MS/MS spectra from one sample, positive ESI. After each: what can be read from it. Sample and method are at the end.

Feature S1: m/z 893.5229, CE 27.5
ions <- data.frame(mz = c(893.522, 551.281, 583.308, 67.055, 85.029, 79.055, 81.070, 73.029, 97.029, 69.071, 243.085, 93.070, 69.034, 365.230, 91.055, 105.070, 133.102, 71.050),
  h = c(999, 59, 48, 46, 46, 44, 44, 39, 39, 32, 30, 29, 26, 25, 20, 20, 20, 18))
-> Ion C46H78NaO15+, likely [M+Na]+ of C46H78O15; structure open.
Peaks: 67.055: C5H7+; 69.034: C4H5O+; 69.071: C5H9+; 71.050: C4H7O+; 73.029: C3H5O2+; 79.055: C6H7+; 81.070: C6H9+; 85.029: C4H5O2+; 91.055: C7H7+; 93.070: C7H9+; 97.029: C5H5O2+; 105.070: C8H9+; 133.102: C10H13+; 243.085: C9H16NaO6+; 365.230: C19H34NaO5+; 583.308: C28H48NaO11+; 893.522: precursor

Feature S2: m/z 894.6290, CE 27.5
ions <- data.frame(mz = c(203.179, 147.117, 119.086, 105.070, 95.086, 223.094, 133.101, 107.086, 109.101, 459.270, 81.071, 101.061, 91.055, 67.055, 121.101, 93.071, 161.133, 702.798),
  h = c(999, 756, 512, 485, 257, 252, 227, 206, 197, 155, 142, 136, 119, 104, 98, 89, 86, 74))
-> Best ion formula, uncertain: C50H88NO12+.
Peaks: 67.055: C5H7+; 81.071: C6H9+; 91.055: C7H7+; 93.071: C7H9+; 95.086: C7H11+; 101.061: C5H9O2+; 105.070: C8H9+; 107.086: C8H11+; 109.101: C8H13+; 119.086: C9H11+; 121.101: C9H13+; 133.101: C10H13+; 147.117: C11H15+; 161.133: C12H17+; 203.179: C15H23+; 459.270: C34H35O+

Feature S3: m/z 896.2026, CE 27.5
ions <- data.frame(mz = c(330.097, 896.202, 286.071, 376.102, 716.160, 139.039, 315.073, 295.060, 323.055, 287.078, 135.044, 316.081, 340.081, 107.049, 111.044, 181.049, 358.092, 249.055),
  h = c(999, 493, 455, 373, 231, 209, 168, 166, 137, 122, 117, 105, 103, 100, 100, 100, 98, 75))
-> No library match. No confident formula. Fragments with one fitting formula: 139.039 C7H7O3+, 111.044 C6H7O2+, 107.049 C7H7O+.

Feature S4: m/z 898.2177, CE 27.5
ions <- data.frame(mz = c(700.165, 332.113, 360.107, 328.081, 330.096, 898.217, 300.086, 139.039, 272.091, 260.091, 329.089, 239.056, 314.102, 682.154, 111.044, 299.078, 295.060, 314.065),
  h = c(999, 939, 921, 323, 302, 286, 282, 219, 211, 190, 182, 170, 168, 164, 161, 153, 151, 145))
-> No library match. No confident formula. Fragments with one fitting formula: 139.039 C7H7O3+, 111.044 C6H7O2+.

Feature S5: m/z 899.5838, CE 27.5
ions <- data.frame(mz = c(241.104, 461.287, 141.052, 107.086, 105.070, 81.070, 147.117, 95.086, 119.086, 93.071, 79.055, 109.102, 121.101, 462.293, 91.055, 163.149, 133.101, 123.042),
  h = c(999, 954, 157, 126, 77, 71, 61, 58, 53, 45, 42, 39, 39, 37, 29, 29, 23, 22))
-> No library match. No confident formula. Fragments with one fitting formula: 147.117 C11H15+, 119.086 C9H11+, 107.086 C8H11+, 105.070 C8H9+, 95.086 C7H11+, 81.070 C6H9+.

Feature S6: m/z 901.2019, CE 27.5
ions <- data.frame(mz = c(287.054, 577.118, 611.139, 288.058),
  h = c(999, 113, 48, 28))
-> Best ion formula, uncertain: C41H41O23+.
Peaks: 287.054: C15H11O6+; 577.118: C26H25O15+; 611.139: C30H27O14+

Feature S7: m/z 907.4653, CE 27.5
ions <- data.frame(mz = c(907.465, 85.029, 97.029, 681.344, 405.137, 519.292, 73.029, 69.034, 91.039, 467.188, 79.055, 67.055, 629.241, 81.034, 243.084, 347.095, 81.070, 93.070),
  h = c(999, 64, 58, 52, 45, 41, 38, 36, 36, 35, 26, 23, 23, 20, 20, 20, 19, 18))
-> Ion C45H72NaO17+, likely [M+Na]+ of C45H72O17; structure open.
Peaks: 67.055: C5H7+; 69.034: C4H5O+; 73.029: C3H5O2+; 79.055: C6H7+; 81.034: C5H5O+; 81.070: C6H9+; 85.029: C4H5O2+; 91.039: C3H7O3+; 93.070: C7H9+; 97.029: C5H5O2+; 243.084: C9H16NaO6+; 347.095: C12H20NaO10+; 405.137: C15H26NaO11+; 467.188: C21H32NaO10+; 519.292: C27H44NaO8+; 629.241: C27H42NaO15+; 681.344: C33H54NaO13+; 907.465: precursor

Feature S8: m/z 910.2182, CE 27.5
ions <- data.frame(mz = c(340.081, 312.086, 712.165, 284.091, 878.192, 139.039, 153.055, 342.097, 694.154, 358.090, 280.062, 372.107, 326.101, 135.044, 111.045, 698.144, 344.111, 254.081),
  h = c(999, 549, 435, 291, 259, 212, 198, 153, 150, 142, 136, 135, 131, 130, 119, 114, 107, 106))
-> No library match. No confident formula. Neutral losses: CH4O to 878.192. Fragments with one fitting formula: 153.055 C8H9O3+, 139.039 C7H7O3+, 111.045 C6H7O2+.

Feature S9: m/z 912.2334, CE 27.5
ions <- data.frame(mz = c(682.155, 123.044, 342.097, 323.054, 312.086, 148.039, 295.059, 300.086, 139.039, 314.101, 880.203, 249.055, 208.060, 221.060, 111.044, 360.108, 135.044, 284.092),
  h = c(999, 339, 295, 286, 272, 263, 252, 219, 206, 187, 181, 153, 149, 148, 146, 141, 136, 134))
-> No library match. No confident formula. Fragments with one fitting formula: 139.039 C7H7O3+, 123.044 C7H7O2+, 111.044 C6H7O2+.

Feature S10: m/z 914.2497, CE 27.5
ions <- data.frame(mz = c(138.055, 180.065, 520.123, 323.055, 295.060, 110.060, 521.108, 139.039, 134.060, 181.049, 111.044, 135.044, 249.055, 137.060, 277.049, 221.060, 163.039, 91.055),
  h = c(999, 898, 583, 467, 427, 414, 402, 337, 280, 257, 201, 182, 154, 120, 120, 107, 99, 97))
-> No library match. No confident formula. Fragments with one fitting formula: 139.039 C7H7O3+, 138.055 C7H8NO2+, 111.044 C6H7O2+, 110.060 C6H8NO+, 91.055 C7H7+.

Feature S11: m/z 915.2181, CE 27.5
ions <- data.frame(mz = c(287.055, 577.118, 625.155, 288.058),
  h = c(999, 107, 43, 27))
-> Best ion formula, uncertain: C42H43O23+.
Peaks: 287.055: C15H11O6+; 577.118: C26H25O15+; 625.155: C31H29O14+

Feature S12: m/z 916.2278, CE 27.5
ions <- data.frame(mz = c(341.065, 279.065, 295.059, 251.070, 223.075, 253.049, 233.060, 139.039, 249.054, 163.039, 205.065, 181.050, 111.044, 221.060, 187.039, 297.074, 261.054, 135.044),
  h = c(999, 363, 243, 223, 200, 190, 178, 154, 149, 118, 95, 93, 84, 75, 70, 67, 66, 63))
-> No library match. No confident formula. Fragments with one fitting formula: 139.039 C7H7O3+, 111.044 C6H7O2+.

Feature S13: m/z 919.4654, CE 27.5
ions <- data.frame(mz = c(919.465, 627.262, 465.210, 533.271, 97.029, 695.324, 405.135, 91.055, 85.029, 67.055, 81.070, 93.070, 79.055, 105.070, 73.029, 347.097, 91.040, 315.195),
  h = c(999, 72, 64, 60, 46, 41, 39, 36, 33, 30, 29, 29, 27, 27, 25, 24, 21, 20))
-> Best ion formula, uncertain: C46H72NaO17+.
Peaks: 67.055: C5H7+; 73.029: C3H5O2+; 79.055: C6H7+; 81.070: C6H9+; 85.029: C4H5O2+; 91.040: C3H7O3+; 91.055: C7H7+; 93.070: C7H9+; 97.029: C5H5O2+; 105.070: C8H9+; 315.195: C20H27O3+; 347.097: C14H19O10+; 465.210: C22H34NaO9+; 533.271: C27H42NaO9+; 627.262: C28H44NaO14+; 695.324: C33H52NaO14+; 919.465: precursor

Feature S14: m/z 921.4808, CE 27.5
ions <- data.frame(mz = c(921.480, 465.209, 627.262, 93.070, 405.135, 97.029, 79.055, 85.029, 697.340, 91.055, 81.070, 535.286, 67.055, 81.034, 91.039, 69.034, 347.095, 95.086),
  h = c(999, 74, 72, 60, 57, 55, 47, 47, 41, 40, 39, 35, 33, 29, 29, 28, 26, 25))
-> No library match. No confident formula. Fragments with one fitting formula: 97.029 C5H5O2+, 95.086 C7H11+, 93.070 C7H9+, 91.055 C7H7+, 91.039 C3H7O3+, 85.029 C4H5O2+, 81.070 C6H9+, 81.034 C5H5O+, 79.055 C6H7+. Often a marker: 91.055 (benzyl or tropylium); isomers are possible.

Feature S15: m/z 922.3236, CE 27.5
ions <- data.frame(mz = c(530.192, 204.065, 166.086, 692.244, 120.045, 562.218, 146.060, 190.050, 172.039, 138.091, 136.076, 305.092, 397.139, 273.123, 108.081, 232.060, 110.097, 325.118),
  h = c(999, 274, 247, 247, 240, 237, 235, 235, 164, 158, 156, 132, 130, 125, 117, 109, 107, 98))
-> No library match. No confident formula. Fragments with one fitting formula: 138.091 C8H12NO+, 136.076 C8H10NO+, 110.097 C7H12N+, 108.081 C7H10N+. Often a marker: 136.076 (tyrosine immonium); isomers are possible.
